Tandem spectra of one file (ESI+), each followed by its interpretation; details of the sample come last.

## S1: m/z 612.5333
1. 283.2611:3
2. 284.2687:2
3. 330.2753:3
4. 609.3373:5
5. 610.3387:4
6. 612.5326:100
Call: Best ion formula, uncertain: C36H71N2O5+. The selected precursor is its M+1 isotope peak. Retention 12.6 min.

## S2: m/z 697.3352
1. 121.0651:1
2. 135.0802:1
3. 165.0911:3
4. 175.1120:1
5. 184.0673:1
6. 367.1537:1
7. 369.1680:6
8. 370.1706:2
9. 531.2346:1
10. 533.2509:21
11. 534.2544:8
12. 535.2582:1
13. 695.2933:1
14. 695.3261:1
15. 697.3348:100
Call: Formula: undetermined. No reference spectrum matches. Retention 7.9 min.

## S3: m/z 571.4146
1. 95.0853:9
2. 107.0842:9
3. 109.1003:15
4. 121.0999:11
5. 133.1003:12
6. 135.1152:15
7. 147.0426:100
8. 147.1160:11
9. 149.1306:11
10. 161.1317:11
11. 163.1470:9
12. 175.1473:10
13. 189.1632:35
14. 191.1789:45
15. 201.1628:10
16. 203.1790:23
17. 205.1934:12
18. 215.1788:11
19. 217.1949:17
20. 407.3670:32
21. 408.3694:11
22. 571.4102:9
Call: Best ion formula, uncertain: C39H55O3+. Retention 10.1 min.
Peak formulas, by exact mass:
- 95.0853 C7H11+
- 107.0842 C8H11+
- 109.1003 C8H13+
- 121.0999 C9H13+
- 133.1003 C10H13+
- 135.1152 C10H15+
- 147.0426 C9H7O2+
- 147.1160 C11H15+
- 149.1306 C11H17+
- 161.1317 C12H17+
- 163.1470 C12H19+
- 175.1473 C13H19+
- 189.1632 C14H21+
- 191.1789 C14H23+
- 201.1628 C15H21+
- 203.1790 C15H23+
- 205.1934 C15H25+
- 215.1788 C16H23+
- 217.1949 C16H25+
- 407.3670 C30H47+ loss of C9H8O3
- 571.4102 precursor

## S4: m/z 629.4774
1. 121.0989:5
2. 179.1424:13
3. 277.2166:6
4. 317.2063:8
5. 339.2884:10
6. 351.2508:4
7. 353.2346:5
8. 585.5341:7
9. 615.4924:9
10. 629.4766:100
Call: Best ion formula, uncertain: C37H66NaO6+. Retention 10.9 min.
Peak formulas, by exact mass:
- 179.1424 C12H19O+
- 277.2166 C18H29O2+
- 339.2884 C21H39O3+
- 629.4766 precursor

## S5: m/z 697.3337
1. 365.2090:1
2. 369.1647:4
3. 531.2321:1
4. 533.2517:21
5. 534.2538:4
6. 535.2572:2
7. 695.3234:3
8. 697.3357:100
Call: Tentative formulas, best first: C42H49O9+ (100% of fragment height). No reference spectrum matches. Retention 8.5 min.

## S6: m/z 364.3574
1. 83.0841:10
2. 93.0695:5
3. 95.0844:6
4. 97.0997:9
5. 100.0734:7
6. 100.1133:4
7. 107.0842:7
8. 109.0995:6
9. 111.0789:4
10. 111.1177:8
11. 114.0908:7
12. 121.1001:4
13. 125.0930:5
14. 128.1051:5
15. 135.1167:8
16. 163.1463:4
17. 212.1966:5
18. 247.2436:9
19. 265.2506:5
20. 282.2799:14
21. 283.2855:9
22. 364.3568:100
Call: Tentatively the lipid FA 18:1 amide of cyclohexylamine (C24H45NO, [M+H]+). Retention 9.8 min.
Peak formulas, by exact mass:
- 83.0841 C6H11+
- 93.0695 C7H9+
- 95.0844 C7H11+
- 97.0997 C7H13+
- 100.0734 C5H10NO+
- 107.0842 C8H11+
- 109.0995 C8H13+
- 111.0789 C7H11O+
- 111.1177 C8H15+
- 114.0908 C6H12NO+
- 121.1001 C9H13+
- 128.1051 C7H14NO+
- 135.1167 C10H15+
- 163.1463 C12H19+
- 265.2506 C18H33O+ loss of C6H13N
- 282.2799 C18H36NO+ loss of C6H10
- 364.3568 precursor

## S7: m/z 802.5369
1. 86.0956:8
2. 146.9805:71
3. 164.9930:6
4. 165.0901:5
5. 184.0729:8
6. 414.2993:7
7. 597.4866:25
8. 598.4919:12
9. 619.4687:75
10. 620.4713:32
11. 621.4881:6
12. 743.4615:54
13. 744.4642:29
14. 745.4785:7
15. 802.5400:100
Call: Neutral losses: C3H9N to 743.4615. Low-mass fragments fit 86.0956 C5H12N+. Formula: undetermined. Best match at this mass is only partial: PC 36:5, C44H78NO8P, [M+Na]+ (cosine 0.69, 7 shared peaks). Retention 8.5 min.

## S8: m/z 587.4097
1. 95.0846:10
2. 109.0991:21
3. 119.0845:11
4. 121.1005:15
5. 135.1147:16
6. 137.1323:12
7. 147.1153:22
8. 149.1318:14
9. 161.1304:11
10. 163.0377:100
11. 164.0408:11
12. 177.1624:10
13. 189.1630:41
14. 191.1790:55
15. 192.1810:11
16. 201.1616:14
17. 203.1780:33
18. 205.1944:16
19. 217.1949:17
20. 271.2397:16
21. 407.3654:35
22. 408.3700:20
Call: Best ion formula, uncertain: C39H55O4+. Retention 10.5 min.
Peak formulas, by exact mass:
- 95.0846 C7H11+
- 109.0991 C8H13+
- 119.0845 C9H11+
- 121.1005 C9H13+
- 135.1147 C10H15+
- 137.1323 C10H17+
- 147.1153 C11H15+
- 149.1318 C11H17+
- 161.1304 C12H17+
- 163.0377 C9H7O3+
- 177.1624 C13H21+
- 189.1630 C14H21+
- 191.1790 C14H23+
- 201.1616 C15H21+
- 203.1780 C15H23+
- 205.1944 C15H25+
- 217.1949 C16H25+
- 271.2397 C20H31+
- 407.3654 C30H47+ loss of C9H8O4

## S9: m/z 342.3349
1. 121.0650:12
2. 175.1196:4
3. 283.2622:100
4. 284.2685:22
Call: Best ion formula, uncertain: C21H44NO2+. Retention 7.8 min.
Peak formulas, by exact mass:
- 283.2622 C18H35O2+ loss of C3H9N

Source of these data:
Source given for the study: food metagenome
Instrument: maXis
Study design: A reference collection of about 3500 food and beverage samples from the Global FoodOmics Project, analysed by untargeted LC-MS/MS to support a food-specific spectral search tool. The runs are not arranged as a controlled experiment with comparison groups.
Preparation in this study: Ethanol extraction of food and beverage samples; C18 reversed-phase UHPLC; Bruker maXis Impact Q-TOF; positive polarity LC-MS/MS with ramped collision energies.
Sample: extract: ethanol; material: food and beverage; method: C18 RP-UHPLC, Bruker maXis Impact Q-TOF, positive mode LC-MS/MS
Title: Global Foodomics dataset 3500
Accession: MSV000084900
